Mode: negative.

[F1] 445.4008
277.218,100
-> Reads as multiply charged ion. Another ion of the same compound would help confirm this. (p = 0.90) The spectrum may be mixed. Retention time: 7.4 min. Collision energy 30.

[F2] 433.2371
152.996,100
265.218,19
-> Likely the lipid LPA 18:2 (C21H39O7P, [M-H]-). (p = 0.83). Retention time: 7.5 min. Collision energy 30.
Assigned peaks: 152.996 C3H6O5P- | 265.218 C17H29O2-

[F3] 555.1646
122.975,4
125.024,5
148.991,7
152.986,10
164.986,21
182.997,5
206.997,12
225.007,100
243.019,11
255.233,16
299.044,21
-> Ranked ion formulas (unconfirmed): C24H31N2O11S- 0.09. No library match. The spectrum may be mixed. Retention time: 7.5 min. Collision energy 30.

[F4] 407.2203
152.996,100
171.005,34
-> Likely the lipid LPA 16:1 (C19H37O7P, [M-H]-). (p = 0.83). Retention time: 7.6 min. Collision energy 30.
Assigned peaks: 152.996 C3H6O5P-

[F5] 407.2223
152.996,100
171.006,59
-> Likely the lipid LPA 16:1 (C19H37O7P, [M-H]-). (p = 0.83). Retention time: 7.6 min. Collision energy 30.
Assigned peaks: 152.996 C3H6O5P- | 171.006 C3H8O6P-

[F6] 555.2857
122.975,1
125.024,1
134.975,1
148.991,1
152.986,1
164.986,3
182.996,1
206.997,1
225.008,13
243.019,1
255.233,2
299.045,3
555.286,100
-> [M-H]- of C25H48O11S; a weak lead is CCCCCCCCCCCCCCCC(=O)OC(CO)COC1OC(CS(=O)(=O)O)C(O)C(O)C1O or something close to it. Class: Glycerolipids. (p = 0.51). Retention time: 7.6 min. Collision energy 30.
Assigned peaks: 122.975 C2H3O4S- | 125.024 C6H5O3- | 148.991 C4H5O4S- | 152.986 C3H5O5S- | 164.986 C4H5O5S- | 182.996 C4H7O6S- | 206.997 C6H7O6S- | 225.008 C6H9O7S- | 255.233 C16H31O2- | 299.045 C9H15O9S- | 555.286 C25H47O11S- precursor

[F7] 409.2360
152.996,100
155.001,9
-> Tentatively the lipid LPA 16:0 (C19H39O7P, [M-H]-). A better scan would help confirm this. (p = 0.67). Retention time: 7.6 min. Collision energy 30.
Assigned peaks: 152.996 C3H6O5P-

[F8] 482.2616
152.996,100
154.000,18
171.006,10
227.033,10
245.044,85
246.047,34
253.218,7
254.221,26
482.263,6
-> Likely the lipid LPG 16:1 (C22H43O9P, [M-H]-). The selected precursor is its M+1 isotope peak. (p = 0.74). Retention time: 7.7 min. Collision energy 30.

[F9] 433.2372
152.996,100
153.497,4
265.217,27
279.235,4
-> Likely the lipid LPA 18:2 (C21H39O7P, [M-H]-). (p = 0.83). Retention time: 7.7 min. Collision energy 30.
Assigned peaks: 152.996 C3H6O5P- | 265.217 C17H29O2-

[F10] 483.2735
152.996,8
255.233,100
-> Likely the lipid LPG 16:0 (C22H45O9P, [M-H]-). (p = 0.81). Retention time: 7.7 min. Collision energy 30.
Assigned peaks: 152.996 C3H6O5P- | 255.233 C16H31O2-

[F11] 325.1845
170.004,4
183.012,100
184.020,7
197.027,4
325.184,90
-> [M-H]- of C18H30O3S; a weak lead is 4-dodecan-6-ylbenzenesulfonic acid, CCCCCCC(CCCCC)c1ccc(S(=O)(=O)O)cc1 or something close to it. Class: Benzene and substituted derivatives. (p = 0.52). Retention time: 7.7 min. Collision energy 30.
Ranked candidates for C18H30O3S [M-H]-: 4-dodecan-3-ylbenzenesulfonic acid, CCCCCCCCCC(CC)c1ccc(S(=O)(=O)O)cc1 30% | 4-dodecan-2-ylbenzenesulfonic acid, CCCCCCCCCCC(C)c1ccc(S(=O)(=O)O)cc1 9% | 4-dodecan-6-ylbenzenesulfonic acid, CCCCCCC(CCCCC)c1ccc(S(=O)(=O)O)cc1 3% | 4-(4,6,8-trimethylnonan-3-yl)benzenesulfonic acid, CCC(c1ccc(S(=O)(=O)O)cc1)C(C)CC(C)CC(C)C 3% | something else 55%
Assigned peaks: 183.012 C8H7O3S- | 197.027 C9H9O3S- | 325.184 C18H29O3S- precursor

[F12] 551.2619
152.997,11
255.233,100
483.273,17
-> Likely the lipid LPG 16:0 (C22H45O9P, [M-H+HCOONa]-). Another ion of the same compound would help confirm this. (p = 0.75). Retention time: 7.7 min. Collision energy 30.
Assigned peaks: 255.233 C16H31O2- | 483.273 C22H44O9P- (loss of CHNaO2)

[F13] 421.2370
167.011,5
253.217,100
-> Ion C20H38O7P-, likely [M-H]- of C20H39O7P; structure open. Class: Glycerophospholipids. A better scan would help confirm this. (p = 0.90). Retention time: 7.7 min. Collision energy 30.
Ranked candidates for C20H39O7P [M-H]-: CCCCCCC=CCCCCCCCC(=O)OCC(O)COP(=O)(O)OC (in silico) 16% | CCCCCCC=CCCCCCCCC(=O)OC(CO)COP(=O)(O)OC (in silico) 3% | something else 81%
Assigned peaks: 167.011 C4H8O5P- | 253.217 C16H29O2-

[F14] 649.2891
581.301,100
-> Tentatively the lipid SQMG 18:1 (C27H50O11S, [M-H+HCOONa]-). Another ion of the same compound would help confirm this. (p = 0.54). Retention time: 7.8 min. Collision energy 30.
Assigned peaks: 581.301 C27H49O11S- (loss of CHNaO2)

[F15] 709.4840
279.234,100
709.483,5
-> [M-H]- of C40H71O8P; a weak lead is CCCCC=CCC=CCCCCCCCC(=O)OCC(COP(=O)(O)OCC)OC(=O)CCCCCCCC=CCC=CCCCCC or something close to it. Class: Glycerophospholipids. A better scan would help confirm this. (p = 0.52). Retention time: 7.8 min. Collision energy 30.
Ranked candidates for C40H71O8P [M-H]-: CCCCCC=CCC=CCCCCCCCC(=O)OCC(COP(=O)(O)OC)OC(=O)CCCCCCCC=CCC=CCCCCC 30% | CCCCC=CCC=CCCCCCCCC(=O)OCC(COP(=O)(O)OCC)OC(=O)CCCCCCCC=CCC=CCCCCC 22% | CCCC=CCC=CCCCCCCCC(=O)OCC(COP(=O)(O)OCCC)OC(=O)CCCCCCCC=CCC=CCCCCC 5% | something else 43%
Assigned peaks: 279.234 C18H31O2- | 709.483 C40H70O8P- precursor

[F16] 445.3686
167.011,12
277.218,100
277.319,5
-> Ranked ion formulas (unconfirmed): C29H49O3- 0.86. If right, neutral C29H50O3, [M-H]-. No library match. The spectrum may be mixed. Retention time: 7.8 min. Collision energy 30.

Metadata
Source: Ipomoea batatas
Acquired on: Shimadzu LCMS-9030
Extract: 80% methanol
Strain: Bellevue
Material: leaves
Method: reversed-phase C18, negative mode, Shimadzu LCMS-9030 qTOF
Run details: number: 4; chromatography: Reversed phase; Shim pack Velox C18 (100 x 2.1 mm, 2.7 um)
Title: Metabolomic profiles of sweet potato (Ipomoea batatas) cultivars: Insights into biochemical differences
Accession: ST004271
